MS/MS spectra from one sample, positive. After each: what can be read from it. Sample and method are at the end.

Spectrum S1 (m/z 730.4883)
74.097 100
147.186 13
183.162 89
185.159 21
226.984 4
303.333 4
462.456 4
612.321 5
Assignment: By mass alone: 74.097 C4H12N+. Formula candidates: C42H68NO9+ 0.36. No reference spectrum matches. RT = 4.1 min

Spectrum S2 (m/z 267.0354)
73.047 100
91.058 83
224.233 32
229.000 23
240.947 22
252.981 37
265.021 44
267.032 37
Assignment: Likely metal adduct ion. This scan alone may not settle the call. RT = 4.1 min

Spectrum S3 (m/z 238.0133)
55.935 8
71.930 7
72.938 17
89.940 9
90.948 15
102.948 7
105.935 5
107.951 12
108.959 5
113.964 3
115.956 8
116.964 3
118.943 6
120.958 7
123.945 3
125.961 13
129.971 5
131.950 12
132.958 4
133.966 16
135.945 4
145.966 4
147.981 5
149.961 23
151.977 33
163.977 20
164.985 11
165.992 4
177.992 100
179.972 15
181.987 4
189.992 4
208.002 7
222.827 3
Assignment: Likely inorganic or metal-containing ion. RT = 4.1 min

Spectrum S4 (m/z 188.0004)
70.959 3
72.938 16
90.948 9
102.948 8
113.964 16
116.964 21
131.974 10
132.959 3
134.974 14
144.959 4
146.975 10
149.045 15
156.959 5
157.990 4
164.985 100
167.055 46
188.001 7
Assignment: Likely inorganic or metal-containing ion. RT = 4.1 min

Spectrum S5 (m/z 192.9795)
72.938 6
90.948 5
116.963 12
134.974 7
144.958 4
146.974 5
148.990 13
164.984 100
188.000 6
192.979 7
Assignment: Likely inorganic or metal-containing ion. RT = 4.1 min

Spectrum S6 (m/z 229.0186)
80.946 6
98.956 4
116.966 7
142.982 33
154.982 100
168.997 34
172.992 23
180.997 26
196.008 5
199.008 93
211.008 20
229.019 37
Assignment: Neutral losses: H2O to 211.008, CH2O to 199.008, C2H4O2 to 168.997. No formula scored well. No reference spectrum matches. RT = 4.1 min

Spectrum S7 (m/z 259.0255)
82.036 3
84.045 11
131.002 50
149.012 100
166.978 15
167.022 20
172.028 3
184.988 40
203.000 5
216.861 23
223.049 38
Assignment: Likely metal adduct ion. RT = 4.1 min

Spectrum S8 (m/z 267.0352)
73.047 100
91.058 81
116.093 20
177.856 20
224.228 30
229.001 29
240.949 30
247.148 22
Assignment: Likely siloxane background ion. RT = 4.2 min

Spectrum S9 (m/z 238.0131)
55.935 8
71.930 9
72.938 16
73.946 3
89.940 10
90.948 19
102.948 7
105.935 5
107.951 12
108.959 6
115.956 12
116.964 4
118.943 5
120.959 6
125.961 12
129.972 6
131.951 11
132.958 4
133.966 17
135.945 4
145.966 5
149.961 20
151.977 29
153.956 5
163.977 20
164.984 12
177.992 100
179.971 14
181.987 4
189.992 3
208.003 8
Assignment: Likely inorganic or metal-containing ion. RT = 4.2 min

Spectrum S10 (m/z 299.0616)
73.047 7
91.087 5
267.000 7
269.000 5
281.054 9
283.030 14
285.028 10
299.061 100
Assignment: Likely metal adduct ion. RT = 4.2 min

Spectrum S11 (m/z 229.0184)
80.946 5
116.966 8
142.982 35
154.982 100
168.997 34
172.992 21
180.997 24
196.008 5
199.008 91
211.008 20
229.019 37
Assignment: Neutral losses: H2O to 211.008, CH2O to 199.008, C2H4O2 to 168.997. No formula scored well. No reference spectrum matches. RT = 4.2 min

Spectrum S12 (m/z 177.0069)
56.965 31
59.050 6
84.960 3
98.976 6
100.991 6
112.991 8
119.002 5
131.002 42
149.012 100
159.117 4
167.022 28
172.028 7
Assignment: Reads as calcium adduct ion (CaC4H9O5+). RT = 4.2 min

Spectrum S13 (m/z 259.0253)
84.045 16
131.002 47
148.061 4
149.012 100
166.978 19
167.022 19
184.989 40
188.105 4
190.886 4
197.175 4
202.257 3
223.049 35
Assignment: Likely metal adduct ion. RT = 4.2 min

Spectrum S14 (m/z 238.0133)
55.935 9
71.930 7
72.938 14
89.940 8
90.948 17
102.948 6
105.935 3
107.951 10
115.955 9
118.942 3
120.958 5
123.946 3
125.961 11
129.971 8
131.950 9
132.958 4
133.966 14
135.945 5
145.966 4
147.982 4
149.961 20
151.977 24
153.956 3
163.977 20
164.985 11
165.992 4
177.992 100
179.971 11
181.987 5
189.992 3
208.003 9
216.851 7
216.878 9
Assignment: Likely inorganic or metal-containing ion. RT = 4.3 min

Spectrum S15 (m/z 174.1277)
57.034 8
63.070 3
88.022 3
118.065 5 C8H8N+
132.065 10
132.081 23 C9H10N+
145.089 8 C10H11N+•
146.080 6
151.938 4
159.105 9 C11H13N+•
169.034 3
174.128 100 C12H16N+ precursor
Assignment: [M+H]+ of C12H15N, probably 2,2,4-Trimethyl-1,2-dihydroquinoline, CC1=CC(C)(C)Nc2ccccc21. RT = 4.3 min.
Candidates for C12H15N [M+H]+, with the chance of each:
2,2,4-Trimethyl-1,2-dihydroquinoline, CC1=CC(C)(C)Nc2ccccc21, p=0.81
not listed, p=0.19

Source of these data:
Source: Synechococcus elongatus
MS platform: Q Exactive HF
Preparation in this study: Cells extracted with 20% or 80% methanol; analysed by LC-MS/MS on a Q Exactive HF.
Genotype: wild type
Strain: PCC 7942
Extract: 80% methanol
Data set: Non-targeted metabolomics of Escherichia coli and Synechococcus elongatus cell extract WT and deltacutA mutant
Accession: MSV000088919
